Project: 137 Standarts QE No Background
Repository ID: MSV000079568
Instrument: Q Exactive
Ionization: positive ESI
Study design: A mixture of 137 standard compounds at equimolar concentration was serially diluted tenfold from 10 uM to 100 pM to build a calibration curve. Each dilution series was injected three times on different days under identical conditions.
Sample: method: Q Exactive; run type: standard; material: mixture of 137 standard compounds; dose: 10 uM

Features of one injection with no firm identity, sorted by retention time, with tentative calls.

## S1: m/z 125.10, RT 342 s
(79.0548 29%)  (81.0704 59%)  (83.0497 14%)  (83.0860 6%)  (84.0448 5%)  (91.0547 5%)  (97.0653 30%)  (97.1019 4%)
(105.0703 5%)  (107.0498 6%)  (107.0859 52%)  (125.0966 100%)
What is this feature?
No confident formula. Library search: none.

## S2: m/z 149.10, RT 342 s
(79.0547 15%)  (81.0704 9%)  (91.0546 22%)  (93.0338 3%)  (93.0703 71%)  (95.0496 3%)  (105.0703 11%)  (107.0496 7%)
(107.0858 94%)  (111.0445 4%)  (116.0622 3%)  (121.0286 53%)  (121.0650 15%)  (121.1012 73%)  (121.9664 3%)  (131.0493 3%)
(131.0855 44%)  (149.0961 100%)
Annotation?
No confident formula. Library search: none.

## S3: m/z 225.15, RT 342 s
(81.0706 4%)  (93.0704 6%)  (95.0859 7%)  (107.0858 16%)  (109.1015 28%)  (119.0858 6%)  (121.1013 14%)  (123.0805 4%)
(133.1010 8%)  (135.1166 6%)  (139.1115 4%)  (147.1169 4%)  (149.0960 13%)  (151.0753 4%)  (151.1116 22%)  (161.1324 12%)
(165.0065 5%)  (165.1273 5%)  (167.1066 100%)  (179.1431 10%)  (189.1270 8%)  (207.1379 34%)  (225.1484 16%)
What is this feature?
Small ions: 161.1324 C12H17+, 135.1166 C10H15+, 133.1010 C10H13+, 121.1013 C9H13+, 119.0858 C9H11+, 109.1015 C8H13+, 107.0858 C8H11+, 95.0859 C7H11+, 93.0704 C7H9+. No confident formula. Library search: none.

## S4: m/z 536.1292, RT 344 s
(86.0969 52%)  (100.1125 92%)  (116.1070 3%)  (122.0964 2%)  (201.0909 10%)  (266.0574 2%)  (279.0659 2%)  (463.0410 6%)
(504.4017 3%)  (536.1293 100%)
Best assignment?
Small ions: 100.1125 C6H14N+, 86.0969 C5H12N+. No confident formula. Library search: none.

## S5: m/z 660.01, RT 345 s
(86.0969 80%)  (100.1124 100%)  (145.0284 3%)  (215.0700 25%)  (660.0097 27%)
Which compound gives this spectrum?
Small ions: 100.1124 C6H14N+, 86.0969 C5H12N+. No confident formula. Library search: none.

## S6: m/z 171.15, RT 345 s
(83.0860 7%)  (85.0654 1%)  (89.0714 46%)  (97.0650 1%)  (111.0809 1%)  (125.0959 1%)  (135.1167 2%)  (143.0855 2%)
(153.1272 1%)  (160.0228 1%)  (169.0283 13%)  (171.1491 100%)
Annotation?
Small ions: 89.0714 C3H9N2O+, 83.0860 C6H11+. No confident formula. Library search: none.

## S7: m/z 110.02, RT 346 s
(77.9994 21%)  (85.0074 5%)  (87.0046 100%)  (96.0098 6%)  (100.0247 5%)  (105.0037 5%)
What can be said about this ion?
Probably not a sample metabolite as such: magnesium adduct ion, MgC2H4N3O+.

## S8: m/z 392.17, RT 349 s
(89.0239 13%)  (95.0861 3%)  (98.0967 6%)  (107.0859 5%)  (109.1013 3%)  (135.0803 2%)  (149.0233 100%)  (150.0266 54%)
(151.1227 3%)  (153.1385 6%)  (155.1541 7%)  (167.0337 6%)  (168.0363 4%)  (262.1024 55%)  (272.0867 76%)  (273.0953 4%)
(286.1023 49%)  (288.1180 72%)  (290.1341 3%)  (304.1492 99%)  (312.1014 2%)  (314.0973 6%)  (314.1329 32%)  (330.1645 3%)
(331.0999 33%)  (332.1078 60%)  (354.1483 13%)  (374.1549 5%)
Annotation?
Small ions: 155.1541 C9H19N2+, 153.1385 C9H17N2+, 98.0967 C6H12N+, 89.0239 C3H5O3+. No confident formula. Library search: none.
